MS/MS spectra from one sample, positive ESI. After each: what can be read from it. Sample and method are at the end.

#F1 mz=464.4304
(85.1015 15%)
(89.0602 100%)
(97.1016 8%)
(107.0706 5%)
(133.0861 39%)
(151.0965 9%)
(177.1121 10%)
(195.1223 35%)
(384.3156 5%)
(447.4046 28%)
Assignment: Precursor loses NH3 to 447.4046. [M+NH4]+ of C26H54O5; a weak lead is 2-[2-[2-(2-octadecoxyethoxy)ethoxy]ethoxy]ethanol, CCCCCCCCCCCCCCCCCCOCCOCCOCCOCCO or something close to it. Class: Organooxygen compounds. It comes off at 749 s.
Chance of each structure for C26H54O5 [M+NH4]+: 2-[2-[2-(2-octadecoxyethoxy)ethoxy]ethoxy]ethanol, CCCCCCCCCCCCCCCCCCOCCOCCOCCOCCO (0.69); none of these (0.31)

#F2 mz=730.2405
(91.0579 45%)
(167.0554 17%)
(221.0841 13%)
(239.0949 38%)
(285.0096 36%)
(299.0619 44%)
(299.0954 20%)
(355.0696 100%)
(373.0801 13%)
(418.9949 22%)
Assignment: Likely siloxane background ion. It comes off at 752 s.

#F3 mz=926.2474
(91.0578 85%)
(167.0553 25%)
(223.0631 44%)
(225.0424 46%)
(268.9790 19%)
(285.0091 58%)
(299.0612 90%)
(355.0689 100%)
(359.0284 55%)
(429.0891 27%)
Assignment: Likely siloxane background ion. It comes off at 754 s.

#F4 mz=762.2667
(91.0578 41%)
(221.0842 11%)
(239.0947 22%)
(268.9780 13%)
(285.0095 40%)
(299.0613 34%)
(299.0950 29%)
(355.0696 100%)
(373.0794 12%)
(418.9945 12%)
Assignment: Likely siloxane background ion. It comes off at 757 s.

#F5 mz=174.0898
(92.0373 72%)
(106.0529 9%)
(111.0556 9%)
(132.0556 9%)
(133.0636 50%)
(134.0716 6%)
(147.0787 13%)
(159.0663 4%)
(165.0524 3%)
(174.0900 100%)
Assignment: Precursor loses HCN to 147.0787. Low-mass fragments fit 159.0663 C8H7N4+, 134.0716 C7H8N3+, 132.0556 C7H6N3+. Formula: undetermined. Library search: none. It comes off at 763 s.

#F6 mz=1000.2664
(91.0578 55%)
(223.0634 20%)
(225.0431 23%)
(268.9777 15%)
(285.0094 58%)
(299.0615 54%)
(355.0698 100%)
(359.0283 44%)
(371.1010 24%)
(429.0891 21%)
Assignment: Likely siloxane background ion. It comes off at 768 s.

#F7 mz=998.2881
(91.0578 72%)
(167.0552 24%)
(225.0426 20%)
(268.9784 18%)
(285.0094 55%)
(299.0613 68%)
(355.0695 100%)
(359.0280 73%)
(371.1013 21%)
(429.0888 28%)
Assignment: Likely siloxane background ion. It comes off at 772 s.

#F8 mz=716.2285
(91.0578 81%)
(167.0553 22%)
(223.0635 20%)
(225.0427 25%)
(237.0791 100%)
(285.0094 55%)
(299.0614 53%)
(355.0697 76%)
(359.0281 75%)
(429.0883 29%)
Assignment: Likely siloxane background ion. It comes off at 775 s.

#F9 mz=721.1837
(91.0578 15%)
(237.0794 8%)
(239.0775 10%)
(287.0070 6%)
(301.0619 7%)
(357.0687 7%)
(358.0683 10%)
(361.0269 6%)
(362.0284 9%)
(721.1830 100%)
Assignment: Formula: undetermined. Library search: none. It comes off at 777 s.

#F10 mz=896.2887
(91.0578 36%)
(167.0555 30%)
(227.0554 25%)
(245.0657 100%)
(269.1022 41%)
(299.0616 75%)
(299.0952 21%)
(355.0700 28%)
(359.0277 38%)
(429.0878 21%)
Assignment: Likely siloxane background ion. It comes off at 777 s.

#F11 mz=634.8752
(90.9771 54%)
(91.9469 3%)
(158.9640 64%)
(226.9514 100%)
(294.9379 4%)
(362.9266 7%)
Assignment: Likely inorganic or metal-containing ion. It comes off at 779 s.

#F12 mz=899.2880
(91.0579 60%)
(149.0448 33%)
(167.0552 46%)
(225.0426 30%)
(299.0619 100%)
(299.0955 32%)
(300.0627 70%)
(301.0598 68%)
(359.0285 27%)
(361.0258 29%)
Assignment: Low-mass fragments fit 149.0448 C5H9O5+. Formula: undetermined. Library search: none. It comes off at 780 s.

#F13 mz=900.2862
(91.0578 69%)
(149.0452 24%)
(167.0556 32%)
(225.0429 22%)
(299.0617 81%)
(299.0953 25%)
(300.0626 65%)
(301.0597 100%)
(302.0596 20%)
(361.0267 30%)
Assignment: Formula: undetermined. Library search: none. It comes off at 781 s.

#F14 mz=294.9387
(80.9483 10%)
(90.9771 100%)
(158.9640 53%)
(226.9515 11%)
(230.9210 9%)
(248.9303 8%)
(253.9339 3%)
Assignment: Likely inorganic or metal-containing ion. It comes off at 784 s.

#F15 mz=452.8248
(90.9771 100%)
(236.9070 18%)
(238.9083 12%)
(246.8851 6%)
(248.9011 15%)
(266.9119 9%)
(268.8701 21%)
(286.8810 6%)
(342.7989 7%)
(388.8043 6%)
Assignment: Likely inorganic or metal-containing ion. It comes off at 785 s.

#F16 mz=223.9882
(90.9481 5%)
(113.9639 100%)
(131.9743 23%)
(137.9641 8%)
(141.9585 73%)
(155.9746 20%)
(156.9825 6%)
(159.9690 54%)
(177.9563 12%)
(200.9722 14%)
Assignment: Likely inorganic or metal-containing ion. It comes off at 786 s.

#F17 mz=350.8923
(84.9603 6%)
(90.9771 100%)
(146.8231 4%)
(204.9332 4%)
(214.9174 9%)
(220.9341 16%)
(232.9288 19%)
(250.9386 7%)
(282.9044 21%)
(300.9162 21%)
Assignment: Likely inorganic or metal-containing ion. It comes off at 791 s.

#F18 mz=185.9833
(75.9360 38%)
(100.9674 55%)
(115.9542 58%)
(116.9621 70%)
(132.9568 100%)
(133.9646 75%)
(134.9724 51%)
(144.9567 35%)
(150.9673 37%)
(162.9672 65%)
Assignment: Likely inorganic or metal-containing ion. It comes off at 793 s.

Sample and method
Source given for the study: environmental samples
Instrument: Q Exactive
Preparation in this study: Seawater (400 mL) solid phase extraction on PPL cartridges, eluted with 100% methanol; reverse phase C18 LC-MS/MS on Q Exactive.
Method: C18 reverse phase, Q Exactive
Material: seawater dissolved organic matter
Extract: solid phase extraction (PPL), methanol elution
Depth (m): 10
Setting: nearshore
Title: DOM samples from Aruba 2019
Tags: dissolved organic matter
Accession: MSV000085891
